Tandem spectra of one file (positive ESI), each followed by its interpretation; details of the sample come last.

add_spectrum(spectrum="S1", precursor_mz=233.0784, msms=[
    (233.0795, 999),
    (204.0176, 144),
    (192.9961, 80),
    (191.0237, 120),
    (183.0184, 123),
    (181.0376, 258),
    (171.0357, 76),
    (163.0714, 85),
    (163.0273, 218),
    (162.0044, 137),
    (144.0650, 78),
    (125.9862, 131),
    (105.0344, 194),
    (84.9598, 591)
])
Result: Composition C11H14NaO4+; not identified further. This ion alone may not settle the call. Much of the strong signal is not assigned to this ion. tR 2.3 min.

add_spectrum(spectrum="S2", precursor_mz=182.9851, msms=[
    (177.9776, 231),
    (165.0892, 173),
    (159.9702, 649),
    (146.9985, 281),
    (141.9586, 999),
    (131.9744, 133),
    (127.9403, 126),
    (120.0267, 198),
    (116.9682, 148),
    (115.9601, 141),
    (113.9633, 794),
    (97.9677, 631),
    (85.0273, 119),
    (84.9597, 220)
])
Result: Likely inorganic or metal-containing ion. This scan alone may not settle the call. tR 2.3 min.

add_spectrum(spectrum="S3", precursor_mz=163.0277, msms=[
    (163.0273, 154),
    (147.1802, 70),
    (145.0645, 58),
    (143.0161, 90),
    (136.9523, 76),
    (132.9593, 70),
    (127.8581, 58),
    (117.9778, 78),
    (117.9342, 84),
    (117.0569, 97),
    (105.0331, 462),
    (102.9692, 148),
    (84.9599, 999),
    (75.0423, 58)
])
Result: Likely inorganic or metal-containing ion. tR 2.0 min.

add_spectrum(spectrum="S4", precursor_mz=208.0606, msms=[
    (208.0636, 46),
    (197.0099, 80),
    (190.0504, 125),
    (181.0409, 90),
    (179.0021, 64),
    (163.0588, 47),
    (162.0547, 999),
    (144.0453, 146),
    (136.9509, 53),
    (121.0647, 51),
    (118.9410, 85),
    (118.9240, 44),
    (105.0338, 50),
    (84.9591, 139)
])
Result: Neutral losses: H2O to 190.0504, CH2O2 to 162.0547. Main product ions: 190.0504 C10H8NO3+, 162.0547 C9H8NO2+, 144.0453 C9H6NO+. C10H10NO4+; most likely C10H9NO4 as [M+H]+. No structure assigned. tR 2.1 min.

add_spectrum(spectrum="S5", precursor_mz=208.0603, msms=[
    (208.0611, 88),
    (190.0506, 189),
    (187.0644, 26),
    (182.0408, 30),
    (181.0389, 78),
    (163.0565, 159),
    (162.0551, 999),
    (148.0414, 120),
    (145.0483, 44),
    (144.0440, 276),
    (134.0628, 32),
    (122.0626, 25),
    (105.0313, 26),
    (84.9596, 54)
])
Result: Neutral losses: CH2O2 to 162.0551, CH2O2 + H2O to 144.0440. C10H10NO4+; most likely C10H9NO4 as [M+H]+. No structure assigned. Likely class: Indoles and derivatives. This scan alone may not settle the call. tR 2.2 min.
Structure candidates for C10H9NO4 [M+H]+, most likely first: 0.12 2-(7-hydroxy-2-oxo-1,3-dihydroindol-3-yl)acetic acid, O=C(O)CC1C(=O)Nc2c(O)cccc21 | 0.04 2-(6-hydroxy-2-oxo-1,3-dihydroindol-3-yl)acetic acid, O=C(O)CC1C(=O)Nc2cc(O)ccc21 | 0.03 2-(5-hydroxy-2-oxo-1,3-dihydroindol-3-yl)acetic acid, O=C(O)CC1C(=O)Nc2ccc(O)cc21 (in silico) | 0.81 none of these

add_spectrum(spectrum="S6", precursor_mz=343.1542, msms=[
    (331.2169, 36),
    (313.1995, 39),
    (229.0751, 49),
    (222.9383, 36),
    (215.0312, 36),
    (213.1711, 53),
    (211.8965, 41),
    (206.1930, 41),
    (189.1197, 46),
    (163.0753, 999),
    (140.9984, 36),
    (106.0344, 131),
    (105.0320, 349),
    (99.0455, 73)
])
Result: [M+H]+ of C20H22O5; a weak lead is Di(propylene glycol) dibenzoate, CC(COCC(C)OC(=O)c1ccccc1)OC(=O)c1ccccc1 or something close to it. This scan alone may not settle the call. tR 2.0 min.
Structure candidates for C20H22O5 [M+H]+, most likely first: 0.39 Di(propylene glycol) dibenzoate, CC(COCC(C)OC(=O)c1ccccc1)OC(=O)c1ccccc1 | 0.07 3-(3-benzoyloxypropoxy)propyl benzoate, O=C(OCCCOCCCOC(=O)c1ccccc1)c1ccccc1 | 0.06 2-(2-benzoyloxypropoxy)propyl benzoate, CC(COC(=O)c1ccccc1)OCC(C)OC(=O)c1ccccc1 | 0.48 none of these

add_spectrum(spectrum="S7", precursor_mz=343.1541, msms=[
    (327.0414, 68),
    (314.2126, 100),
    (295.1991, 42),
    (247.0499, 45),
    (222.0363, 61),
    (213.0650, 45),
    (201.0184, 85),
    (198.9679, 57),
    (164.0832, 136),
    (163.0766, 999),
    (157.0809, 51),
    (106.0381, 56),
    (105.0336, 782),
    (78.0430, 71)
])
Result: Composition C20H23O5+; not identified further. This scan alone may not settle the call. tR 2.0 min.

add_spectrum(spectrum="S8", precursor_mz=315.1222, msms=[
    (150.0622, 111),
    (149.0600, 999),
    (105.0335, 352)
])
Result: Likely Diethylene glycol dibenzoate, O=C(OCCOCCOC(=O)c1ccccc1)c1ccccc1 (C18H18O5, [M+H]+). This scan alone may not settle the call. tR 2.3 min.
Structure candidates for C18H18O5 [M+H]+, most likely first: 0.86 Diethylene glycol dibenzoate, O=C(OCCOCCOC(=O)c1ccccc1)c1ccccc1 | 0.14 none of these

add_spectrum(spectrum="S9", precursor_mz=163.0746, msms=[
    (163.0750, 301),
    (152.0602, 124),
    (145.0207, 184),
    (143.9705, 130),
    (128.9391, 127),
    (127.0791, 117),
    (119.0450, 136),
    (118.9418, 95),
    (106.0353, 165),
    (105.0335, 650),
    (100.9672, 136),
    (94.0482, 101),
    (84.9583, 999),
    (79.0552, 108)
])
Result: Tentative composition C10H11O2+. This scan alone may not settle the call. Much of the strong signal is not assigned to this ion. tR 2.0 min.

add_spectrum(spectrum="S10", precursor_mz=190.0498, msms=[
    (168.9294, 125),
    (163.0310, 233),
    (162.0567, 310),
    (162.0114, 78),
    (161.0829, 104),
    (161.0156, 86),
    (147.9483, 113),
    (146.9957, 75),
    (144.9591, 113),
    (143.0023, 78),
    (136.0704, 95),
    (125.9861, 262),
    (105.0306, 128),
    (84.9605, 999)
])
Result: Tentative composition C10H8NO3+. This ion alone may not settle the call. Much of the strong signal is not assigned to this ion. tR 2.2 min.

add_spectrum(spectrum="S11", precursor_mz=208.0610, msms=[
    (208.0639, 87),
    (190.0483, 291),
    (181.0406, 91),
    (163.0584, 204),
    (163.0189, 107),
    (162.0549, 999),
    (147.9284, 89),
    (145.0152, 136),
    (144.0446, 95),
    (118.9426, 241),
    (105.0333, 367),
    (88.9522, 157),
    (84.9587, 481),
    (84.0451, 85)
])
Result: Neutral losses: CH2O2 to 162.0549. Fragment formulas: 190.0483 C10H8NO3+, 162.0549 C9H8NO2+, 144.0446 C9H6NO+, 105.0333 C7H5O+. C10H10NO4+; most likely C10H9NO4 as [M+H]+. No structure assigned. tR 2.1 min.

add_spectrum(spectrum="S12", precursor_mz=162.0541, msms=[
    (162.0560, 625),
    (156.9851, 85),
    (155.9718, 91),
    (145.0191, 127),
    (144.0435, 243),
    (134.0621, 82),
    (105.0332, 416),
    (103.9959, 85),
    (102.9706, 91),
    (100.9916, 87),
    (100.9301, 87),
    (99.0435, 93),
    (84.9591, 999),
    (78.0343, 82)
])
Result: Neutral losses: H2O to 144.0435. Tentative composition C9H8NO2+. This scan alone may not settle the call. tR 2.2 min.

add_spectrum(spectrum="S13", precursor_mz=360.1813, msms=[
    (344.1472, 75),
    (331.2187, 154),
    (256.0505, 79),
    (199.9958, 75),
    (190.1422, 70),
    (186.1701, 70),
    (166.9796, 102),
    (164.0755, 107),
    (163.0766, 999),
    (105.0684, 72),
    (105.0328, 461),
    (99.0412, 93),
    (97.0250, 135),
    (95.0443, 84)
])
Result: Assigned ions: 344.1472 C19H22NO5+, 190.1422 C9H20NO3+, 105.0328 C7H5O+. Composition C20H26NO5+; not identified further. tR 2.1 min.

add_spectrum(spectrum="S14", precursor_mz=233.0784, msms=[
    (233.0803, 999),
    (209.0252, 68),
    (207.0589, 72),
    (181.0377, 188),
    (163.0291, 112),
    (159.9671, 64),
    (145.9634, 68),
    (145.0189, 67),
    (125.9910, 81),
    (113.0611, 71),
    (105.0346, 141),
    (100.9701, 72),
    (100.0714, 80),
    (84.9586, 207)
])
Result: No annotation. tR 2.3 min.

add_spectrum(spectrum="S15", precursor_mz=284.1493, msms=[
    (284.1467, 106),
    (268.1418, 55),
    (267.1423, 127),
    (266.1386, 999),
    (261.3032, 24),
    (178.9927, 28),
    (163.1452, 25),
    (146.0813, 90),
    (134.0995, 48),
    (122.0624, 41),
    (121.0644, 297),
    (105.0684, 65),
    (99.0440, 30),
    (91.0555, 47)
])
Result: Neutral losses: H2O to 266.1386. C14H22NO5+; most likely C14H21NO5 as [M+H]+. No structure assigned. This scan alone may not settle the call. tR 2.0 min.
Structure candidates for C14H21NO5 [M+H]+, most likely first: 0.13 3,4,5,6-tetrahydroxy-2-(2-phenylethylamino)hexanal, O=CC(NCCc1ccccc1)C(O)C(O)C(O)CO | 0.05 OCC1OC(O)(CNCCc2ccccc2)C(O)C1O (in silico) | 0.05 OC1COC(O)(CNCCc2ccccc2)C(O)C1O (in silico) | 0.03 OCC1(O)OC(CNCCc2ccccc2)C(O)C1O | 0.74 none of these

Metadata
Source: Homo sapiens
MS platform: maXis
Material: stool
Extract: ethanol extraction
Recent antibiotic use: <6 months
Dataset: CMI - UVA Fecal Metabolomics 10.11.2018
